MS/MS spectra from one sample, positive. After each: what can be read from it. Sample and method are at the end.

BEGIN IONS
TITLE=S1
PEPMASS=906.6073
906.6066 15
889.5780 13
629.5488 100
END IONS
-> Neutral losses: NH3 to 889.5780. Tentatively the lipid PI 38:3 (C47H85O13P, [M+NH4]+). (p = 0.50). RT 6.2 min.

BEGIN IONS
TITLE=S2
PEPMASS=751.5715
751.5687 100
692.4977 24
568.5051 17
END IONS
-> Neutral losses: C3H9N to 692.4977. Probably SM 36:2;O2, C41H81N2O6P, as [M+Na]+. (p = 0.82). RT 6.0 min.

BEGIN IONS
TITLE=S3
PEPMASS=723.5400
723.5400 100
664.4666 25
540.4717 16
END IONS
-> Neutral losses: C3H9N to 664.4666. Tentatively the lipid SM 34:2;O2 (C39H77N2O6P, [M+Na]+). (p = 0.55). RT 5.3 min.

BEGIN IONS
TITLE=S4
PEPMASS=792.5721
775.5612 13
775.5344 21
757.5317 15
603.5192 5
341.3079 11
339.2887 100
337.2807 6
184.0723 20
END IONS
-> Composition C42H83NO10P+; not identified further. Class: Glycerophospholipids. A better scan would help confirm this. (p = 0.93). RT 5.7 min.

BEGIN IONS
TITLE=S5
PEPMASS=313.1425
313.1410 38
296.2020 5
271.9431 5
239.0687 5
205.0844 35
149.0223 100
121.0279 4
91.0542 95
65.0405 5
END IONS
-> [M+H]+ of C19H20O4; probably Benzyl butyl phthalate, CCCCOC(=O)c1ccccc1C(=O)OCc1ccccc1 or a near isomer. (p = 0.81). RT 5.3 min.
Chance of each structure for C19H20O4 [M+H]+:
  Benzyl butyl phthalate, CCCCOC(=O)c1ccccc1C(=O)OCc1ccccc1: 0.45
  none of these: 0.55

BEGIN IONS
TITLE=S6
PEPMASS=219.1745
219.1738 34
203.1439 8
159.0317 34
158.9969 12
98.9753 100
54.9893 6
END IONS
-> Tentative composition C15H23O+. A better scan would help confirm this. Much of the strong signal is not assigned to this ion. RT 5.4 min.

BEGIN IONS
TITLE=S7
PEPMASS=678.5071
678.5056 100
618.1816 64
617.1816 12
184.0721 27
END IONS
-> Composition C36H73NO8P+; not identified further. RT 5.2 min.

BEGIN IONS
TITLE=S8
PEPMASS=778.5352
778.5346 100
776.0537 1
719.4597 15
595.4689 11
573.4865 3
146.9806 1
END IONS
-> Neutral losses: C3H9N to 719.4597. Peaks explained: 719.4597 C39H69NaO8P+, 146.9806 C2H5NaO4P+. Tentative composition C42H78NNaO8P+. (p = 0.51). RT 5.7 min.

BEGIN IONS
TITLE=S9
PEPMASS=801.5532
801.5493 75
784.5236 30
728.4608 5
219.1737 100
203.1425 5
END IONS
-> Neutral losses: NH3 to 784.5236. [M+NH4]+ of C48H69N3O6; best candidate, uncertain: Irganox 3114, CC(C)(C)c1cc(Cn2c(=O)n(Cc3cc(C(C)(C)C)c(O)c(C(C)(C)C)c3)c(=O)n(Cc3cc(C(C)(C)C)c(O)c(C(C)(C)C)c3)c2=O)cc(C(C)(C)C)c1O. (p = 0.66). RT 5.7 min.
Chance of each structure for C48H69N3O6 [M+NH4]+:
  Irganox 3114, CC(C)(C)c1cc(Cn2c(=O)n(Cc3cc(C(C)(C)C)c(O)c(C(C)(C)C)c3)c(=O)n(Cc3cc(C(C)(C)C)c(O)c(C(C)(C)C)c3)c2=O)cc(C(C)(C)C)c1O: 0.66
  none of these: 0.34

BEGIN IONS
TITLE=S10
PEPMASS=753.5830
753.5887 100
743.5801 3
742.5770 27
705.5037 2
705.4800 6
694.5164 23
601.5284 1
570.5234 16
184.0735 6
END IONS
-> Tentative composition C41H83N2NaO6P+. A better scan would help confirm this. (p = 0.82). RT 6.5 min.

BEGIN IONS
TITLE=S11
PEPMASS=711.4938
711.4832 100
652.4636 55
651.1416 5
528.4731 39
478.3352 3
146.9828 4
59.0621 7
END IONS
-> Tentative composition C42H67N2O7+. Another ion of the same compound would help confirm this. RT 5.5 min.

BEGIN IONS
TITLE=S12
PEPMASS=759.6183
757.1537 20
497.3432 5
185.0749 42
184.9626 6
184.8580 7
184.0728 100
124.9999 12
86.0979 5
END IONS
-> Tentatively the lipid SM 37:3;O2 (C42H81N2O6P, [M+NH4]+). The selected precursor is its M+1 isotope peak. (p = 0.61). RT 6.2 min.

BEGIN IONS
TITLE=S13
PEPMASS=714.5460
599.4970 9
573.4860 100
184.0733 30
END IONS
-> Ranked ion formulas (unconfirmed): C40H77NO7P+ (80% of fragment height). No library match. RT 5.9 min.

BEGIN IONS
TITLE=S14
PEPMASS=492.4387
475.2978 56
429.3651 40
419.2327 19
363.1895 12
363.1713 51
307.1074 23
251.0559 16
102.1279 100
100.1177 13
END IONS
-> Tentative composition C31H58NO3+. A better scan would help confirm this. RT 5.5 min.

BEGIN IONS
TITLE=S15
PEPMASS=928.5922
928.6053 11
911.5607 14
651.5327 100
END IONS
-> Tentatively the lipid PI 40:6 (C49H83O13P, [M+NH4]+). (p = 0.58). RT 5.8 min.

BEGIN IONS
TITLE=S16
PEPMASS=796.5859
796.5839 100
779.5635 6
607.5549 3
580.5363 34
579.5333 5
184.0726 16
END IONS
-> Tentative composition C45H83NO8P+. (p = 0.65). RT 6.5 min.

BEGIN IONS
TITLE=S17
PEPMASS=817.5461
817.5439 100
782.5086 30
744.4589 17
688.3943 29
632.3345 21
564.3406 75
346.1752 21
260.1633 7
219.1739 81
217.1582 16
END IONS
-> Neutral losses: H2O + NH3 to 782.5086. Ion C48H73N4O7+, likely [M+NH4]+ of C48H69N3O7; structure open. Class: Benzene and substituted derivatives. (p = 0.74). RT 5.4 min.
Chance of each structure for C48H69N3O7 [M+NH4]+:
  CC(C)(C)c1cc(Cn2c(=O)n(Cc3cc(C(C)(C)C)c(O)c(C(C)(C)C)c3)c(=O)n(C(O)c3cc(C(C)(C)C)c(O)c(C(C)(C)C)c3)c2=O)cc(C(C)(C)C)c1O (in silico): 0.12
  CC(C)(C)c1cc(Cn2c(=O)n(Cc3cc(C(C)(C)C)c(O)c(C(C)(C)C)c3)c(=O)n(Cc3cc(C(C)(C)C)c(O)c(C(C)(C)CO)c3)c2=O)cc(C(C)(C)C)c1O (in silico): 0.04
  none of these: 0.84

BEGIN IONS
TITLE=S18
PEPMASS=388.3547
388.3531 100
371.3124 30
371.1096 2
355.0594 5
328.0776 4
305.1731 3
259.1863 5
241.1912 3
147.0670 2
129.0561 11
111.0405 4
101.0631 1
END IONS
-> Composition C24H47NNaO+; not identified further. Another ion of the same compound would help confirm this. RT 5.5 min.

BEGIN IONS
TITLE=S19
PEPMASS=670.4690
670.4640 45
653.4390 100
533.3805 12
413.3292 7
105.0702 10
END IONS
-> Tentatively CCCCCCCCCCCCCCCCCC(=O)OCC(O)C1OC(c2ccc(C)cc2)OC2COC(c3ccc(C)cc3)OC21 or a related isomer (C40H60O7, [M+NH4]+). (p = 0.59). RT 5.8 min.
Chance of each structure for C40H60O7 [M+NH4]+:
  CCCCCCCCCCCCCCCCCC(=O)OCC(O)C1OC(c2ccc(C)cc2)OC2COC(c3ccc(C)cc3)OC21: 0.59
  none of these: 0.41

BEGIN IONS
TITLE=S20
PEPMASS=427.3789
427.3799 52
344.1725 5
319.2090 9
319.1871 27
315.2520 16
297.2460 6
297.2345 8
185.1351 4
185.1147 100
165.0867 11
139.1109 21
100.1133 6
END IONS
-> Composition C26H51O4+; not identified further. A better scan would help confirm this. Much of the strong signal is not assigned to this ion. RT 5.6 min.

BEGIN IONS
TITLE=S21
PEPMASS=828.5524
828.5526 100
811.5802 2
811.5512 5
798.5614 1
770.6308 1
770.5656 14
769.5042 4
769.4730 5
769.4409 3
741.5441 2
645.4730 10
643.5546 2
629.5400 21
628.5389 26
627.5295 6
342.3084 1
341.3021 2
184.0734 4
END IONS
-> Tentative composition C46H80NNaO8P+. A better scan would help confirm this. RT 6.1 min.

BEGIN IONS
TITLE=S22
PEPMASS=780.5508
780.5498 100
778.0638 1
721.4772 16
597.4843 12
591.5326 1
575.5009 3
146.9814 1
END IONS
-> Neutral losses: C3H9N to 721.4772. Ion C42H80NNaO8P+, likely [M+Na]+ of C42H80NO8P; structure open. Class: Glycerophospholipids. (p = 0.79). RT 6.2 min.

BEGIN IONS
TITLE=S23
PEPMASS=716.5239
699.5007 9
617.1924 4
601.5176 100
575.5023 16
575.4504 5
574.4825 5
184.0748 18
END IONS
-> Ranked ion formulas (unconfirmed): C46H70NO5+ (88% of fragment height). If right, neutral C46H66O5, [M+NH4]+. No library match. RT 6.0 min.

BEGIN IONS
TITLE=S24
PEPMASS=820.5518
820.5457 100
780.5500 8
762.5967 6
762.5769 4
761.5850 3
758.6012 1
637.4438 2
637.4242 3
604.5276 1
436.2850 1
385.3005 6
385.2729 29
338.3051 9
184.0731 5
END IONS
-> Tentatively the lipid PS O-40:7 (C46H78NO9P, [M+H]+). A better scan would help confirm this. (p = 0.51). RT 6.2 min.

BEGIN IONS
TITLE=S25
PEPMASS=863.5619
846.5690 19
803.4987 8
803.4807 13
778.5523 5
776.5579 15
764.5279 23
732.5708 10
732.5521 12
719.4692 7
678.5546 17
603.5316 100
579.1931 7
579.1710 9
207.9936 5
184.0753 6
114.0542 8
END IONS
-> Ion C45H84O13P+, likely [M+H]+ of C45H83O13P; structure open. (p = 0.73). RT 6.0 min.

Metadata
Organism: Homo sapiens
Run details: material: plasma
Data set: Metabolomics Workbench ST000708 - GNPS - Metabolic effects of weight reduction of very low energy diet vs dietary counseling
